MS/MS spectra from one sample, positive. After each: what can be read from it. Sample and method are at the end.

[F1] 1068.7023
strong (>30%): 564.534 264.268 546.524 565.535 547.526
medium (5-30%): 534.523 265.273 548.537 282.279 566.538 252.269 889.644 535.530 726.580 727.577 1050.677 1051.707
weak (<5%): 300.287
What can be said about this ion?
Composition C54H102NO19+; not identified further. Much of the strong signal is not assigned to this ion. Retention 8.3 min.

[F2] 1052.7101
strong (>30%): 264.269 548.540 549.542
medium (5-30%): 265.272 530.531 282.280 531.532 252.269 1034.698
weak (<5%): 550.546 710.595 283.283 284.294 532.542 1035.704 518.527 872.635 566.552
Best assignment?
C54H102NO18+; most likely C54H101NO18 as [M+H]+. No structure assigned. Much of the strong signal is not assigned to this ion. Retention 8.4 min.

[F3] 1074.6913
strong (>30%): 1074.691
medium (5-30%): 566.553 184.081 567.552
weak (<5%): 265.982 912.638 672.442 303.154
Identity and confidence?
Composition C54H101NNaO18+; not identified further. Likely class: Sphingolipids. This ion alone may not settle the call. Estimated probability 0.97. Retention 8.4 min.
Peak formulas, by exact mass: 1074.691: C54H101NNaO18+ (precursor) | 912.638: C48H91NNaO13+ | 184.081: C5H14NO6+

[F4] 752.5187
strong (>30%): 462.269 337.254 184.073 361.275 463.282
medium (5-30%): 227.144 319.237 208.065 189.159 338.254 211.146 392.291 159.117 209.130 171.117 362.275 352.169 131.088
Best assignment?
By mass alone: 171.117 C13H15+, 159.117 C12H15+. Retention 8.5 min.

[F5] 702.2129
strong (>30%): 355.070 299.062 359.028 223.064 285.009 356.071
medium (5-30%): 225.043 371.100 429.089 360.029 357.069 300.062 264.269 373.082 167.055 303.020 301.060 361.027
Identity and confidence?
Likely siloxane background ion. Estimated probability 0.95. Retention 8.5 min.

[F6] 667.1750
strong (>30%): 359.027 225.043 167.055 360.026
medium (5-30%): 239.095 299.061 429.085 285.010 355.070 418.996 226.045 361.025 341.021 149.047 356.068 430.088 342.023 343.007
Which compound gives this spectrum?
Likely siloxane background ion. Estimated probability 0.95. Retention 8.5 min.

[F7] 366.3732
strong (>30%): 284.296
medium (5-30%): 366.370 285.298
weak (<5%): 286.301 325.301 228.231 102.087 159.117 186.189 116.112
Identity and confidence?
[M+H]+ of C24H47NO; a weak lead is N-cyclohexyloctadecanamide, CCCCCCCCCCCCCCCCCC(=O)NC1CCCCC1 or something close to it. Estimated probability 0.66. Retention 8.5 min.
Candidates for C24H47NO [M+H]+, with the chance of each: 0.66 N-cyclohexyloctadecanamide, CCCCCCCCCCCCCCCCCC(=O)NC1CCCCC1 | 0.34 not listed
Peak formulas, by exact mass: 366.370: C24H48NO+ (precursor) | 284.296: C18H38NO+

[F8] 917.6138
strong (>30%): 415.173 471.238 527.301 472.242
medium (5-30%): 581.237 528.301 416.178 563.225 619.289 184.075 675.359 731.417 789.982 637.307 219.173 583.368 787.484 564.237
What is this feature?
Tentative composition C56H85O10+. This scan alone may not settle the call. Retention 8.6 min.

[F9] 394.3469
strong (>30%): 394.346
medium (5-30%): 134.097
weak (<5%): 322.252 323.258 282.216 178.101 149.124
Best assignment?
Tentatively DODPA, CC(C)(C)CC(C)(C)c1ccc(Nc2ccc(C(C)(C)CC(C)(C)C)cc2)cc1 (C28H43N, [M+H]+). Likely class: Benzene and substituted derivatives. Estimated probability 0.69. Retention 8.7 min.
Candidates for C28H43N [M+H]+, with the chance of each: 0.69 DODPA, CC(C)(C)CC(C)(C)c1ccc(Nc2ccc(C(C)(C)CC(C)(C)C)cc2)cc1 | 0.12 CCCCCC(C)(C)c1ccc(Nc2ccc(C(C)(C)CCCCC)cc2)cc1 | 0.04 CCC(C)(C)C(C)(C)c1ccc(Nc2ccc(C(C)(C)C(C)(C)CC)cc2)cc1 | 0.15 not listed
Peak formulas, by exact mass: 394.346: C28H44N+ (precursor) | 322.252: C23H32N+ | 134.097: C9H12N+

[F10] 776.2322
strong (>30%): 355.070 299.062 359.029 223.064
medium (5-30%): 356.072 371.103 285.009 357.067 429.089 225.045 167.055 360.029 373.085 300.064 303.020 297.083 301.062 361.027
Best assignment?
Likely siloxane background ion. Estimated probability 0.95. Retention 8.9 min.

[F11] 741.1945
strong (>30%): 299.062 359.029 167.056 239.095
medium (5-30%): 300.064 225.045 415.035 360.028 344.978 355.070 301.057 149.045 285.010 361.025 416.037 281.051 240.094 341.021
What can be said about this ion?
Likely siloxane background ion. Estimated probability 0.95. Retention 8.9 min.

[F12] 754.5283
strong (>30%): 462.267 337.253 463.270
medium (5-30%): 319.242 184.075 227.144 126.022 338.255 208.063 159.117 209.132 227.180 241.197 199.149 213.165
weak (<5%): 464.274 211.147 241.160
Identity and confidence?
C42H76NO8S+; most likely C42H75NO8S as [M+H]+. No structure assigned. Retention 9.0 min.

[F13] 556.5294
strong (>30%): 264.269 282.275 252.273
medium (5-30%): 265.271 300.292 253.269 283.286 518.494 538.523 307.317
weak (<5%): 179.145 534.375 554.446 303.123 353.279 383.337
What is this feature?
Tentative composition C34H70NO4+. This spectrum alone may not be enough to confirm it. Retention 9.0 min.

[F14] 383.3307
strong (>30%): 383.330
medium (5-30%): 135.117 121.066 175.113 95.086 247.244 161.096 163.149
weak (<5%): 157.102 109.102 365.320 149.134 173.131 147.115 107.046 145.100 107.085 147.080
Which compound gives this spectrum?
Composition C27H43O+; not identified further. This scan alone may not settle the call. Retention 9.0 min.

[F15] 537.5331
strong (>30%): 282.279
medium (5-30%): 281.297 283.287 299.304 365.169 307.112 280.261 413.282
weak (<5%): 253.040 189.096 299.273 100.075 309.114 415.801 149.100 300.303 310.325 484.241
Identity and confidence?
Tentative composition C34H69N2O2+. This scan alone may not settle the call. Estimated probability 0.64. Retention 9.1 min.
Candidates for C34H68N2O2 [M+H]+, with the chance of each: 0.38 N-[2-(hexadecanoylamino)ethyl]hexadecanamide, CCCCCCCCCCCCCCCC(=O)NCCNC(=O)CCCCCCCCCCCCCCC | 0.62 not listed
Peak formulas, by exact mass: 282.279: C18H36NO+ | 100.075: C5H10NO+

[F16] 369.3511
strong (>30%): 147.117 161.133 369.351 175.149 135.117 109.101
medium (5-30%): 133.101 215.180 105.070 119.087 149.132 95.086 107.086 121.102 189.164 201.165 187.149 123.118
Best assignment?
[M+H-2H2O]+ of C27H48O2; a weak lead is 5beta-cholestane-3alpha,7alpha-diol, CC(C)CCCC(C)C1CCC2C3C(O)CC4CC(O)CCC4(C)C3CCC12C or something close to it. Likely class: Steroids and steroid derivatives. Estimated probability 0.51. Retention 9.2 min.
Candidates for C27H48O2 [M+H-2H2O]+, with the chance of each: 0.13 5-beta-cholestan-3-beta,6-beta-diol, CC(C)CCCC(C)C1CCC2C3CC(O)C4CC(O)CCC4(C)C3CCC12C | 0.06 CC(C)CCCC(C)C1CCC2C3CCC4CC(O)CC(O)C4(C)C3CCC12C | 0.05 5beta-cholestane-3alpha,7alpha-diol, CC(C)CCCC(C)C1CCC2C3C(O)CC4CC(O)CCC4(C)C3CCC12C | 0.05 5alpha-Hydroxycholesterol, CC(C)CCCC(C)C1CCC2C3CCC4(O)CC(O)CCC4(C)C3CCC12C | 0.71 not listed
Peak formulas, by exact mass: 369.351: C27H45+ (precursor) | 215.180: C16H23+ | 201.165: C15H21+ | 189.164: C14H21+ | 187.149: C14H19+ | 175.149: C13H19+ | 161.133: C12H17+ | 149.132: C11H17+ | 147.117: C11H15+ | 135.117: C10H15+ | 133.101: C10H13+ | 121.102: C9H13+ | 109.101: C8H13+ | 107.086: C8H11+ | 105.070: C8H9+ | 95.086: C7H11+

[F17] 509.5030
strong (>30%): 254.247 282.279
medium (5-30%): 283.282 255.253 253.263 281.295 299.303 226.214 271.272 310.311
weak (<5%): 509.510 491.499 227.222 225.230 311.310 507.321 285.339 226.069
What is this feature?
Tentative formulas, best first: C32H65N2O2+ 0.37. Retention 9.2 min.

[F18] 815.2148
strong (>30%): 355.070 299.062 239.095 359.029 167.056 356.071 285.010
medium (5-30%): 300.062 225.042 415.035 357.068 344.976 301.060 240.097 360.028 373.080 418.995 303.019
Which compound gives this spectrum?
Likely siloxane background ion. Estimated probability 0.95. Retention 9.2 min.

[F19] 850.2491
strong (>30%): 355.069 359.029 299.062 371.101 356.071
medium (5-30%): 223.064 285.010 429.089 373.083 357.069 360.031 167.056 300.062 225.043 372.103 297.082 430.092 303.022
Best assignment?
Likely siloxane background ion. Estimated probability 0.95. Retention 9.3 min.

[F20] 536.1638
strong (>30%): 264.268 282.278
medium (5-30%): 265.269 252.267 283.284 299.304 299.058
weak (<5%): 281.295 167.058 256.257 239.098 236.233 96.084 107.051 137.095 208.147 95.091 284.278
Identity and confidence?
Likely siloxane background ion. This scan alone may not settle the call. Estimated probability 0.93. Retention 9.3 min.

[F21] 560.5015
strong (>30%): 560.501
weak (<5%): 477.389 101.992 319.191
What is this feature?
Composition C34H67NNaO3+; not identified further. This ion alone may not settle the call. Retention 9.3 min.

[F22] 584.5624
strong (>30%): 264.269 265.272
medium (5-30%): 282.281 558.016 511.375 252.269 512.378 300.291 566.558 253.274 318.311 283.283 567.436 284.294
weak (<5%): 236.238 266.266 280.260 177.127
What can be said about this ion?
Tentative composition C36H74NO4+. Estimated probability 0.56. Retention 9.5 min.
Peak formulas, by exact mass: 284.294: C18H38NO+ | 264.269: C18H34N+ | 252.269: C17H34N+ | 236.238: C16H30N+

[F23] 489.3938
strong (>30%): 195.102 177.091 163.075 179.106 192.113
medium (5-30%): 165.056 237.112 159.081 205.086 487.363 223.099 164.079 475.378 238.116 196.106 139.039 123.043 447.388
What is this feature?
Tentative formulas, best first: C31H53O4+ 0.73. If right, neutral C31H52O4, [M+H]+. If C31H53O4+: fragments: 475.378 C30H51O4+, 237.112 C13H17O4+, 205.086 C12H13O3+, 195.102 C11H15O3+, 179.106 C11H15O2+, 177.091 C11H13O2+, 163.075 C10H11O2+, 159.081 C11H11O+, 139.039 C7H7O3+, 123.043 C7H7O2+. Retention 9.5 min.

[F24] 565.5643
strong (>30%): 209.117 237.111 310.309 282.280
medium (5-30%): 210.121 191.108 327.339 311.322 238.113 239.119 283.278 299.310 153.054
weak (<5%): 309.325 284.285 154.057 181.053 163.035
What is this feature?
Composition C36H73N2O2+; not identified further. This scan alone may not settle the call. Much of the strong signal is not assigned to this ion. Retention 9.6 min.

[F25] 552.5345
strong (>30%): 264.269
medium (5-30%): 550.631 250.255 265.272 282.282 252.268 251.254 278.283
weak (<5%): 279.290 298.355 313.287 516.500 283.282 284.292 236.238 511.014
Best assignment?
Tentative composition C35H70NO3+. This spectrum alone may not be enough to confirm it. Estimated probability 0.76. Retention 9.6 min.
Peak formulas, by exact mass: 278.283: C19H36N+ | 264.269: C18H34N+ | 252.268: C17H34N+

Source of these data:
Listed for the study as a whole: Alouatta sara, Amazona leucocephala, apteryx mantelli, Arapaima gigas
Instrument: maXis
Extract: methanol (100%)
Order: charadriiformes
Material: gall bladder
Method: positive ESI, C18, maXis qTOF
Project: BileAcid - AnimalExtracts 88 positive
